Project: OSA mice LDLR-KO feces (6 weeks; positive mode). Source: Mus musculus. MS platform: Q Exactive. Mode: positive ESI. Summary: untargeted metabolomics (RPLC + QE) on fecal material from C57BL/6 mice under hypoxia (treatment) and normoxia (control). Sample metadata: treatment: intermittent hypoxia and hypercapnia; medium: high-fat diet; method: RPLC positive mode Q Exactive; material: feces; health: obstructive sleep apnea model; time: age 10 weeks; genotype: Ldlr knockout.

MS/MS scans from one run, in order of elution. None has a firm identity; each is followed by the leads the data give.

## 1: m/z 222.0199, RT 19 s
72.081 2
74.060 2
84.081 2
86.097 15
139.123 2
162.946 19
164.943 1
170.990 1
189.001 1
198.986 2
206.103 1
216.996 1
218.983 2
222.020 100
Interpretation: Ion formula probably C5H13KNO4S+. (p = 0.60).
Ranked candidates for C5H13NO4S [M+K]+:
  choline sulfate, C[N+](C)(C)CCOS(=O)(=O)[O-] 0.47
  other 0.53
Assigned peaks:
  72.081 C4H10N+
  74.060 C3H8NO+
  84.081 C5H10N+
  86.097 C5H12N+
  162.946 C2H4KO4S+ loss of C3H9N
  222.020 C5H13KNO4S+ (precursor)

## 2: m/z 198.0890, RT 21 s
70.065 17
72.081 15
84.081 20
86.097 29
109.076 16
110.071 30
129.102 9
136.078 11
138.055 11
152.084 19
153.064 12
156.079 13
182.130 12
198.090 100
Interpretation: Losses from the precursor: C2H2O to 156.079, CH2O2 to 152.084. Fragments with one fitting formula: 109.076 C6H9N2+, 86.097 C5H12N+, 84.081 C5H10N+, 72.081 C4H10N+, 70.065 C4H8N+.

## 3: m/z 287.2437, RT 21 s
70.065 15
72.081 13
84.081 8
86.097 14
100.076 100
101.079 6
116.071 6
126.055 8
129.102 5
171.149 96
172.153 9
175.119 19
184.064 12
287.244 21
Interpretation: Likely N1,N12-Diacetylspermine, CC(=O)NCCCNCCCCNCCCNC(C)=O (C14H30N4O2, [M+H]+). Likely class: Carboximidic acids and derivatives. (p = 0.71).
Ranked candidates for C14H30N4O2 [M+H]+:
  N1,N12-Diacetylspermine, CC(=O)NCCCNCCCCNCCCNC(C)=O 0.71
  other 0.29
Assigned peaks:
  70.065 C4H8N+
  72.081 C4H10N+
  84.081 C5H10N+
  86.097 C5H12N+
  100.076 C5H10NO+ from *CCCNC(C)=O
  116.071 C5H10NO2+
  126.055 C6H8NO2+
  129.102 C6H13N2O+ from *CNCCCNC(C)=O
  171.149 C9H19N2O+ from *CCCCNCCCNC(C)=O
  175.119 C6H15N4O2+
  287.244 C14H31N4O2+ (precursor)

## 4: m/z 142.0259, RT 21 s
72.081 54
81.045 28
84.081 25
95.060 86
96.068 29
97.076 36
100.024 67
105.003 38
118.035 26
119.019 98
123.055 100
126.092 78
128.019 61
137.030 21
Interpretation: No confident match or formula.

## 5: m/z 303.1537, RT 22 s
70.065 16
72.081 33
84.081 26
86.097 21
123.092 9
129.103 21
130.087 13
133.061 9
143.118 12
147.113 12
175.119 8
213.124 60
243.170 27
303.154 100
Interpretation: Losses from the precursor: C6H12O6 to 123.092. Ranked ion formulas (unconfirmed): C13H23N2O6+, score 0.61. The first would be C13H22N2O6 as [M+H]+. Under C13H23N2O6+: fragment formulas: 213.124 C10H17N2O3+, 147.113 C6H15N2O2+, 143.118 C7H15N2O+, 133.061 C4H9N2O3+, 130.087 C6H12NO2+, 129.103 C6H13N2O+, 123.092 C7H11N2+, 86.097 C5H12N+, 84.081 C5H10N+, 72.081 C4H10N+, 70.065 C4H8N+.

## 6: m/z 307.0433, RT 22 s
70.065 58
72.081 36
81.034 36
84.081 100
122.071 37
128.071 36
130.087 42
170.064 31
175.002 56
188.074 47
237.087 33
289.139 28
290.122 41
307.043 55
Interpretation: Losses from the precursor: C5H8O4 to 175.002. Fragments with one fitting formula: 84.081 C5H10N+, 72.081 C4H10N+, 70.065 C4H8N+.

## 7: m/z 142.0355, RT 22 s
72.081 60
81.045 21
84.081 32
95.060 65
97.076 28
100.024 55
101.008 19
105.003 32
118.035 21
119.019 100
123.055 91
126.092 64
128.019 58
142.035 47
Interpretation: Losses from the precursor: C2H2O to 100.024. Fragments with one fitting formula: 81.045 C4H5N2+.

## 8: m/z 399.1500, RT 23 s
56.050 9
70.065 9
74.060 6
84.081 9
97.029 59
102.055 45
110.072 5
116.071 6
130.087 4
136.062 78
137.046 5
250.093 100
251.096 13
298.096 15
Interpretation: Fragments with one fitting formula: 116.071 C5H10NO2+, 102.055 C4H8NO2+, 84.081 C5H10N+, 74.060 C3H8NO+, 70.065 C4H8N+, 56.050 C3H6N+.

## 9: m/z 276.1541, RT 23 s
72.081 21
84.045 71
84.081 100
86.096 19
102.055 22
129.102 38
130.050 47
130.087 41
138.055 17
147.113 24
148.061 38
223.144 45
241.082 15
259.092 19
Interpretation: Ion C11H22N3O5+, likely [M+H]+ of C11H21N3O5; structure open. This scan alone may not settle the call. (p = 0.75).
Assigned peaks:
  72.081 C4H10N+
  84.045 C4H6NO+
  84.081 C5H10N+
  86.096 C5H12N+
  102.055 C4H8NO2+
  129.102 C6H13N2O+
  130.050 C5H8NO3+
  130.087 C6H12NO2+
  138.055 C7H8NO2+
  147.113 C6H15N2O2+
  148.061 C5H10NO4+

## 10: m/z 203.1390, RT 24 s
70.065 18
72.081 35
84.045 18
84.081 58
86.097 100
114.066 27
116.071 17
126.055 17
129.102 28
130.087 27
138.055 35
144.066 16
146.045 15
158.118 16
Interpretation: Ion C9H19N2O3+, likely [M+H]+ of C9H18N2O3; structure open. Likely class: Carboxylic acids and derivatives. (p = 0.85).
Assigned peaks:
  70.065 C4H8N+
  72.081 C4H10N+
  84.045 C4H6NO+
  84.081 C5H10N+
  86.097 C5H12N+
  116.071 C5H10NO2+ loss of C4H9NO
  126.055 C6H8NO2+ loss of C3H11NO
  129.102 C6H13N2O+ loss of C3H6O2
  130.087 C6H12NO2+ loss of C3H7NO
  144.066 C6H10NO3+ loss of C3H9N
  158.118 C8H16NO2+ loss of CH3NO

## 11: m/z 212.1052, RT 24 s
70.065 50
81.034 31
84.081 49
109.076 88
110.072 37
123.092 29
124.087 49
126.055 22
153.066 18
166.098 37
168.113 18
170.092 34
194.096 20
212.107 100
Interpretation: Losses from the precursor: H2O to 194.096. Fragments with one fitting formula: 84.081 C5H10N+, 70.065 C4H8N+.

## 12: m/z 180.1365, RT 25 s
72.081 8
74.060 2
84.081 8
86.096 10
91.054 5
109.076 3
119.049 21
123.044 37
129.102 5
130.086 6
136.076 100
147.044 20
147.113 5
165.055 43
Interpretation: Fragments with one fitting formula: 86.096 C5H12N+, 84.081 C5H10N+, 72.081 C4H10N+.

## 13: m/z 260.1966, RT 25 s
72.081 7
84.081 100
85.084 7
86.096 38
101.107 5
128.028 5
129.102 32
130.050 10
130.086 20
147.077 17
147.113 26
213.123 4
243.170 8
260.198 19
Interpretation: [M+H]+ of C12H25N3O3; probably H-Lys-Leu-OH, CC(C)CC(NC(=O)C(N)CCCCN)C(=O)O or a near isomer. Likely class: Carboxylic acids and derivatives. (p = 0.73).
Ranked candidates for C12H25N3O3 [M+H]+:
  Lysyl-Isoleucine, CCC(C)C(NC(=O)C(N)CCCCN)C(=O)O 0.09
  isoleucyl-lysine, CCC(C)C(N)C(=O)NC(CCCCN)C(=O)O 0.05
  H-Lys-Leu-OH, CC(C)CC(NC(=O)C(N)CCCCN)C(=O)O 0.05
  6-amino-2-(2-aminohexanoylamino)hexanoic acid, CCCCC(N)C(=O)NC(CCCCN)C(=O)O 0.03
  other 0.78
Assigned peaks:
  72.081 C4H10N+
  84.081 C5H10N+
  86.096 C5H12N+
  101.107 C5H13N2+
  129.102 C6H13N2O+
  130.050 C5H8NO3+
  130.086 C6H12NO2+
  147.077 C5H11N2O3+
  147.113 C6H15N2O2+
  243.170 C12H23N2O3+ loss of NH3
  260.198 C12H26N3O3+ (precursor)

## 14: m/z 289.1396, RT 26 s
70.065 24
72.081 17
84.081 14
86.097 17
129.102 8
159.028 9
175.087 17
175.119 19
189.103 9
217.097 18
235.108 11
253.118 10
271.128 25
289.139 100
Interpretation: Ion formula probably C12H21N2O6+. Likely class: Diazines. This scan alone may not settle the call. (p = 0.88).
Assigned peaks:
  70.065 C4H8N+
  72.081 C4H10N+
  84.081 C5H10N+
  86.097 C5H12N+
  129.102 C6H13N2O+
  159.028 C6H7O5+
  175.087 C10H11N2O+
  189.103 C11H13N2O+
  217.097 C12H13N2O2+ loss of H8O4
  235.108 C12H15N2O3+ loss of 3 H2O
  253.118 C12H17N2O4+ loss of 2 H2O
  271.128 C12H19N2O5+ loss of H2O
  289.139 C12H21N2O6+ (precursor)

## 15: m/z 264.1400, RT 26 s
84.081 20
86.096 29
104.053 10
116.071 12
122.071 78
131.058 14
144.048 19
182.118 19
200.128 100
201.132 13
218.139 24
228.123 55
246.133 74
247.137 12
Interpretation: Fragments with one fitting formula: 86.096 C5H12N+, 84.081 C5H10N+.
